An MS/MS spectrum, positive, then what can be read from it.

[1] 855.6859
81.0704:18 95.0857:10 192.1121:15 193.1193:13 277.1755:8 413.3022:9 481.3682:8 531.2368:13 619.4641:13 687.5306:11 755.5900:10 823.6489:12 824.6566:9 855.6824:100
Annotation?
Low-mass fragments fit 95.0857 C7H11+, 81.0704 C6H9+. Formula: undetermined. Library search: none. RT = 651 s

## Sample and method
Organism: Euphorbiaceae
Instrument: Q-Exactive Plus
Preparation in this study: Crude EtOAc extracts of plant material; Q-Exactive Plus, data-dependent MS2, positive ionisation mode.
Setting: New Caledonia
Method: Q-Exactive Plus, ddMS2, positive mode
Extract: ethyl acetate
Material: plant crude extract
Title: New Caledonian Euphorbiaceae part1
Accession: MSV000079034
